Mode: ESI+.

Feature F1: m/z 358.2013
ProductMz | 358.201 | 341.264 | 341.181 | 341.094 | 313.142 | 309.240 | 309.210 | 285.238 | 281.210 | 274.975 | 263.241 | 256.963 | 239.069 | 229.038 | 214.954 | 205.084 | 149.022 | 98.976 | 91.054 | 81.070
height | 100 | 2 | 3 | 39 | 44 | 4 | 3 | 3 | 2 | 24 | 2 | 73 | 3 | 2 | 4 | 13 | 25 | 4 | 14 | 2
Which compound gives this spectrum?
Precursor loses C2H7N to 313.142. Fragments with one fitting formula: 91.054 C7H7+. Commonly read as 91.054 (benzyl or tropylium), though other structures fit. tR 1.0 min.

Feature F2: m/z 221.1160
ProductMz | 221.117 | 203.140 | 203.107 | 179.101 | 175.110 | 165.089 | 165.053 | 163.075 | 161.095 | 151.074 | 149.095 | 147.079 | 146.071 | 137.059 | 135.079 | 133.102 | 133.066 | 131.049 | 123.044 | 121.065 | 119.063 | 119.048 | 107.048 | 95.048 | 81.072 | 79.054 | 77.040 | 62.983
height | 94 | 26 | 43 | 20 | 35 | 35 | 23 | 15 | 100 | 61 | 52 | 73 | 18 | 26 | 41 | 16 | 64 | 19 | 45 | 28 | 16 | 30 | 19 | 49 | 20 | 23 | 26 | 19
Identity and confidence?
Best ion formula, uncertain: C13H17O3+. tR 1.0 min.
Peak assignments: m/z 221.117 precursor; m/z 175.110 C12H15O+ loss of CH2O2; m/z 165.089 C10H13O2+ loss of C3H4O; m/z 165.053 C9H9O3+ loss of C4H8; m/z 163.075 C10H11O2+ loss of C3H6O; m/z 161.095 C11H13O+ loss of C2H4O2; m/z 151.074 C9H11O2+ loss of C4H6O; m/z 149.095 C10H13O+ loss of C3H4O2; m/z 147.079 C10H11O+ loss of C3H6O2; m/z 137.059 C8H9O2+ loss of C5H8O; m/z 135.079 C9H11O+ loss of C4H6O2; m/z 131.049 C9H7O+ loss of C4H10O2; m/z 123.044 C7H7O2+ loss of C6H10O; m/z 121.065 C8H9O+; m/z 119.048 C8H7O+; m/z 107.048 C7H7O+; m/z 95.048 C6H7O+; m/z 79.054 C6H7+

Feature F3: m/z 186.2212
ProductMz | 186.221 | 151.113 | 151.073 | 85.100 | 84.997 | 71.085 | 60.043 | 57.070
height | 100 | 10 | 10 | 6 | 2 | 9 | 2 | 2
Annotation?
Ion formula C12H28N+; adduct and structure open. tR 1.1 min.

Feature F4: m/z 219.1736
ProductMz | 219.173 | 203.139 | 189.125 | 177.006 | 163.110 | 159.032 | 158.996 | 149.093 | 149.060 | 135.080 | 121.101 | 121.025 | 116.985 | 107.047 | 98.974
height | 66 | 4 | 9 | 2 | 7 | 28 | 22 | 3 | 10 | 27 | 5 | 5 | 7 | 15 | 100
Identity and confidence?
Best ion formula, uncertain: C15H23O+. The call may need more than this one scan. Much of the strong signal is not assigned to this ion. tR 1.1 min.

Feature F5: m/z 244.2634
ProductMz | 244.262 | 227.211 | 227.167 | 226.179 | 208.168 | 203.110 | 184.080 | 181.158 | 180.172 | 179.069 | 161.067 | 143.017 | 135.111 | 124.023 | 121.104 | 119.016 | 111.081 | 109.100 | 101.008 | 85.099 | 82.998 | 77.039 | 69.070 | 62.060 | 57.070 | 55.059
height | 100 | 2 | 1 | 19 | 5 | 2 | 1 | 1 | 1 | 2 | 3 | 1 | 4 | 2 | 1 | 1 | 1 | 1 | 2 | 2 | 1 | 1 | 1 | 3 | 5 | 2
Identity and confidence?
Fragments with one fitting formula: 62.060 C2H8NO+, 57.070 C4H9+. tR 1.1 min.

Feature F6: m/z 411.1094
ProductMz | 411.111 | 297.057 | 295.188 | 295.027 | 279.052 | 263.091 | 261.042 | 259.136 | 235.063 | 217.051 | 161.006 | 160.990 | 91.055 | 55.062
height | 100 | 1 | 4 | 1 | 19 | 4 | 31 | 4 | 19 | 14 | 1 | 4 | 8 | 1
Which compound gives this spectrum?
Fragments with one fitting formula: 91.055 C7H7+. Commonly read as 91.055 (benzyl or tropylium), though other structures fit. Candidate ion formulas, none certain: C19H23O8S+, score 0.28. tR 1.1 min.

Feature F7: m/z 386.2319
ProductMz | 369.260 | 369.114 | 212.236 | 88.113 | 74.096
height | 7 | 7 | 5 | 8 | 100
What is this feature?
Fragments with one fitting formula: 88.113 C5H14N+, 74.096 C4H12N+. Candidate ion formulas, none certain: C23H32NO4+, score 0.47. tR 1.1 min.

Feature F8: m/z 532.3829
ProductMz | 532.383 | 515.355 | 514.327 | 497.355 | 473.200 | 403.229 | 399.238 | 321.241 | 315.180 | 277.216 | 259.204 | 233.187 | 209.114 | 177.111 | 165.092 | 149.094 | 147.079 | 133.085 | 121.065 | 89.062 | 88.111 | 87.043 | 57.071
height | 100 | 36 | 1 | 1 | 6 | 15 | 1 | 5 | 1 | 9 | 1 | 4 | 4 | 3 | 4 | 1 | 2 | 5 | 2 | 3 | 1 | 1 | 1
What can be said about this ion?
[M+NH4]+ of C28H50O8, probably CC(C)(C)CC(C)(C)c1ccc(OCCOCCOCCOCCOCCOCCOCCO)cc1. Class: Benzene and substituted derivatives. tR 1.1 min.
Chance of each structure for C28H50O8 [M+NH4]+: 0.73 CC(C)(C)CC(C)(C)c1ccc(OCCOCCOCCOCCOCCOCCOCCO)cc1; 0.03 CCCCCC(C)(C)c1ccc(OCCOCCOCCOCCOCCOCCOCCO)cc1; 0.24 none of these
Peak assignments: m/z 532.383 precursor; m/z 515.355 C28H51O8+ loss of NH3; m/z 403.229 C20H35O8+; m/z 277.216 C18H29O2+; m/z 147.079 C10H11O+; m/z 121.065 C8H9O+

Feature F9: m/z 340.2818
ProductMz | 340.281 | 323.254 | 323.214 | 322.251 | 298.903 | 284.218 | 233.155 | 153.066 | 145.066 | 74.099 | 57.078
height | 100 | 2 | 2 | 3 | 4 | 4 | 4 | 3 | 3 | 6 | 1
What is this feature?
Precursor loses NH3 to 323.254, C4H8 to 284.218. tR 1.1 min.

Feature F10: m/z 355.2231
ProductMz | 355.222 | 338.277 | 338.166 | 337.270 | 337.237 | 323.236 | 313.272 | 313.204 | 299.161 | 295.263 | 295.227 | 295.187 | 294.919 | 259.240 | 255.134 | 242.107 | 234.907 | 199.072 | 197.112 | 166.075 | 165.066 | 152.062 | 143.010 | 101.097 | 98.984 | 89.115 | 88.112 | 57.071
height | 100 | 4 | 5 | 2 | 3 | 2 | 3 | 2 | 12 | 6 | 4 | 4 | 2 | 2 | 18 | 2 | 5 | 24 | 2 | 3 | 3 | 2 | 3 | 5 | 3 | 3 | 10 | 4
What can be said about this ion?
Fragments with one fitting formula: 88.112 C5H14N+. tR 1.2 min.

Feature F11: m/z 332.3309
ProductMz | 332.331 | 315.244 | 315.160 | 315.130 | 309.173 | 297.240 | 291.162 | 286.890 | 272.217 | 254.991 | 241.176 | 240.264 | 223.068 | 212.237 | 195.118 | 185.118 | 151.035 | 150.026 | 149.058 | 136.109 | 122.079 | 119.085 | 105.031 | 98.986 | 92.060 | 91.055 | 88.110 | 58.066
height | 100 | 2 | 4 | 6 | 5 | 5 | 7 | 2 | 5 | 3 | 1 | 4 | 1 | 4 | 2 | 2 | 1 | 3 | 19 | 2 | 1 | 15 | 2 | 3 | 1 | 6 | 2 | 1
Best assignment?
Ion formula C23H42N+; adduct and structure open. A better scan would help confirm this. tR 1.3 min.

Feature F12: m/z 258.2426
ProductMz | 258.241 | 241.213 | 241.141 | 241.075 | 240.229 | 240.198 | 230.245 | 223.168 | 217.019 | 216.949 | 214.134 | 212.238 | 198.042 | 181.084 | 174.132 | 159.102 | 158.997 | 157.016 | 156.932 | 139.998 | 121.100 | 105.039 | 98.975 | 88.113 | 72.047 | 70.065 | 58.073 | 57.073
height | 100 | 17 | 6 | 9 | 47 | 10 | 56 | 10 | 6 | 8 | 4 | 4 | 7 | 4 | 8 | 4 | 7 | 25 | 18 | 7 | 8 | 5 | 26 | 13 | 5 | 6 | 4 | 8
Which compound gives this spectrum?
Fragments with one fitting formula: 70.065 C4H8N+. tR 1.4 min.

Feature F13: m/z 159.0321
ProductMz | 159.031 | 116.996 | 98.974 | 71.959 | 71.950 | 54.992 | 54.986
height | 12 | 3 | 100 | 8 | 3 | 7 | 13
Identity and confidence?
Reads as inorganic or metal-containing ion. A better scan would help confirm this. tR 1.4 min.

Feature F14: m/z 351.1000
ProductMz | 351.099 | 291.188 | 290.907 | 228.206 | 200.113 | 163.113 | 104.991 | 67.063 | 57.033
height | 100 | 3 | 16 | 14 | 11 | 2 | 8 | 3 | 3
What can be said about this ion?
Ion formula C19H20KO4+; adduct and structure open. Another ion of the same compound would help confirm this. tR 1.4 min.

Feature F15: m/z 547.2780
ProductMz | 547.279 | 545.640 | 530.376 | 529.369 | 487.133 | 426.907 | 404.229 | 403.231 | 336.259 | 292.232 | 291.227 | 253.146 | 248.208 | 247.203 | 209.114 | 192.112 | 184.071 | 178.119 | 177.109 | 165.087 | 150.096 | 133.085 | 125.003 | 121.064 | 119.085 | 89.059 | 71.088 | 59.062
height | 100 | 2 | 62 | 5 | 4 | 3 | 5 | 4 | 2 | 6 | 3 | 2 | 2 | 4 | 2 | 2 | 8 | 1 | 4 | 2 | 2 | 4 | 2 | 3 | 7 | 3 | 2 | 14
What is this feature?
Fragments with one fitting formula: 119.085 C9H11+, 89.059 C4H9O2+. tR 1.5 min.

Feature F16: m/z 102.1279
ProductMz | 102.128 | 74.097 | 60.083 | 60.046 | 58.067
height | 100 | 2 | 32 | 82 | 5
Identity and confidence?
Best ion formula, uncertain: C6H16N+. tR 1.5 min.

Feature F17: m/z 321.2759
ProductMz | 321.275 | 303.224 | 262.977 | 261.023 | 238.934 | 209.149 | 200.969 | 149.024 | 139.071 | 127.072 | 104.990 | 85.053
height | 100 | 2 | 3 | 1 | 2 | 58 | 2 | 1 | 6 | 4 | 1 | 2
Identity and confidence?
Best ion formula, uncertain: C16H37N2O4+. Another ion of the same compound would help confirm this. tR 1.6 min.
Peak assignments: m/z 321.275 precursor; m/z 209.149 C8H21N2O4+; m/z 139.071 C3H11N2O4+

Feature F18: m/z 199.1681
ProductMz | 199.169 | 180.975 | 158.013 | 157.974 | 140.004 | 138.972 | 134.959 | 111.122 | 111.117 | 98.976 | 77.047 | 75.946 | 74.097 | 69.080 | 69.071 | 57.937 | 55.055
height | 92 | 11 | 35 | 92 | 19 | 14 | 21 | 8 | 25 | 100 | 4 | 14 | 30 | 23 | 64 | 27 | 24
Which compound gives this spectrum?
Best ion formula, uncertain: C12H23O2+. The call may need more than this one scan. Much of the strong signal is not assigned to this ion. tR 1.6 min.

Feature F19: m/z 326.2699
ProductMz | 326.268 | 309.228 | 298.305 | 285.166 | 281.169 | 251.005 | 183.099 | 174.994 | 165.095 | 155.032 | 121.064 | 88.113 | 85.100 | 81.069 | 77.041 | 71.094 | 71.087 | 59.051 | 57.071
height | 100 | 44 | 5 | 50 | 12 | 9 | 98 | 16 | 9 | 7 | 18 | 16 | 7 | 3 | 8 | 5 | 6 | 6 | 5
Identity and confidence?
Best ion formula, uncertain: C19H36NO3+. A better scan would help confirm this. tR 1.6 min.

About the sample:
Source: Homo sapiens
Run details: treatment: oleic acid; genotype: non-target control; method: QTOF positive mode; strain: Huh7 Lok cell line; material: cells; time: 24 h; medium: delipidated serum DMEM; dose: 200 uM
Project: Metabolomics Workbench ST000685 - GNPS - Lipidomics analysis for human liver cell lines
